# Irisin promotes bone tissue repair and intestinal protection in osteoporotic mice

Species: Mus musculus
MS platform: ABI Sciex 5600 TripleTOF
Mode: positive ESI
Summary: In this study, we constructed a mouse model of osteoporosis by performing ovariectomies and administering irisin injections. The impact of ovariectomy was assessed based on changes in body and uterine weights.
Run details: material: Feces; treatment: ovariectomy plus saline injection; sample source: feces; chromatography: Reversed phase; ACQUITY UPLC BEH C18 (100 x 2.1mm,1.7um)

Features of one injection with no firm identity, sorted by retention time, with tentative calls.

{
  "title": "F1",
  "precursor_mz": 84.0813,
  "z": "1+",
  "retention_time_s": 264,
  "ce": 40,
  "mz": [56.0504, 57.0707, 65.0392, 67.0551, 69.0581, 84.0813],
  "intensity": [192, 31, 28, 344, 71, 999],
  "label": ["C3H6N+ loss of C2H4", "C4H9+ loss of HCN", "", "C5H7+ loss of NH3", "", "precursor"]
}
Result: C5H10N+; most likely C5H9N as [M+H]+. No structure assigned.

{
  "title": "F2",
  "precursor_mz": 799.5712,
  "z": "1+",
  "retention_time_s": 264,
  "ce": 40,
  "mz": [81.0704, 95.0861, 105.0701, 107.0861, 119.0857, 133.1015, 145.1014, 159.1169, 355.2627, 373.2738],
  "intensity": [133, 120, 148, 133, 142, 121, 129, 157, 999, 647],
  "label": ["C6H9+", "C7H11+", "C8H9+", "C8H11+", "C9H11+", "C10H13+", "C11H13+", "C12H15+", "", "C24H37O3+"]
}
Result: Ion formula probably C48H79O9+. This ion alone may not settle the call.

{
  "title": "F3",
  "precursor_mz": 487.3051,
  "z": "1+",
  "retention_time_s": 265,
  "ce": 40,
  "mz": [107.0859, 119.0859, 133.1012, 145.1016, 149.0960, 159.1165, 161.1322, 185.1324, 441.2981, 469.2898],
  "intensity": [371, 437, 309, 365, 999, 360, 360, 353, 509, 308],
  "label": ["C8H11+", "C9H11+", "C10H13+", "C11H13+", "C10H13O+", "C12H15+", "C12H17+", "C14H17+", "", ""]
}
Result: Ion formula probably C29H43O6+.

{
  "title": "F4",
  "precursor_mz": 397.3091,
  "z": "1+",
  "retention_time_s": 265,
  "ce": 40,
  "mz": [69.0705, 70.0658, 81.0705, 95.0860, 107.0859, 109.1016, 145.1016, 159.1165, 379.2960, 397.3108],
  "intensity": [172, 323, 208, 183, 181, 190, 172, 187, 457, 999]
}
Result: Small ions: 145.1016 C11H13+, 109.1016 C8H13+, 107.0859 C8H11+, 95.0860 C7H11+, 81.0705 C6H9+, 70.0658 C4H8N+, 69.0705 C5H9+. Possible markers: 70.0658 (proline immonium).

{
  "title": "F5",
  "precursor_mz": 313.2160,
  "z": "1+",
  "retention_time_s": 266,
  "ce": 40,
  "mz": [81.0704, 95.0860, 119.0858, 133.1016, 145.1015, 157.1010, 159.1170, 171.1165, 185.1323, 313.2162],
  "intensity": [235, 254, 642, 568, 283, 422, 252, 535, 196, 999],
  "label": ["C6H9+", "C7H11+", "C9H11+", "C10H13+", "C11H13+", "C12H13+", "C12H15+", "C13H15+", "C14H17+", "precursor"]
}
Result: Ion formula probably C21H29O2+.

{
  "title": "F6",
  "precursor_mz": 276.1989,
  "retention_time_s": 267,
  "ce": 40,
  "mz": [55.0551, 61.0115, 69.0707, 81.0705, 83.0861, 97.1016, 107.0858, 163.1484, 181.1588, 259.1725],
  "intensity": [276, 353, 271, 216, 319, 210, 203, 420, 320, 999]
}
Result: Mass differences fit NH3 to 259.1725. Tentative formulas, best first: C14H30NO2S+ 0.73. The first would be C14H29NO2S as [M+H]+. Under C14H30NO2S+: fragments: 259.1725 C14H27O2S+, 181.1588 C12H21O+, 163.1484 C12H19+, 107.0858 C8H11+, 97.1016 C7H13+, 83.0861 C6H11+, 81.0705 C6H9+, 69.0707 C5H9+, 61.0115 C2H5S+, 55.0551 C4H7+.

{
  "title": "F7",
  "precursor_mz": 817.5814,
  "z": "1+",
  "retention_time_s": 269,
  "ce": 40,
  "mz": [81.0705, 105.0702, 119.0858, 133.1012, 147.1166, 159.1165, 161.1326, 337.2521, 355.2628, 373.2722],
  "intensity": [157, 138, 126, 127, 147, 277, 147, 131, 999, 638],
  "label": ["C6H9+", "C8H9+", "C9H11+", "C10H13+", "C11H15+", "C12H15+", "C12H17+", "", "", ""]
}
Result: The ion is C48H81O10+. Likely class: Steroids and steroid derivatives.
Candidates for C24H40O5 [2M+H]+, with the chance of each: Muricholic acid, CC(CCC(=O)O)C1CCC2C3C(O)C(O)C4CC(O)CCC4(C)C3CCC12C, p=30%; something else, p=70%

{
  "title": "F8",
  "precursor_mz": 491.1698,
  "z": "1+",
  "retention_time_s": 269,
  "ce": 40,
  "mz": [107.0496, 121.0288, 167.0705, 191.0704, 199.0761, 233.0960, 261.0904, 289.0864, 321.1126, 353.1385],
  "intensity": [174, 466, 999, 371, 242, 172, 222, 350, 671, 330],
  "label": ["C7H7O+", "C7H5O2+", "C9H11O3+", "C11H11O3+", "C13H11O2+", "C17H13O+", "", "C19H13O3+", "C20H17O4+", "C21H21O5+"]
}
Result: C28H27O8+; most likely C28H26O8 as [M+H]+. No structure assigned. Likely class: 2-arylbenzofuran flavonoids.
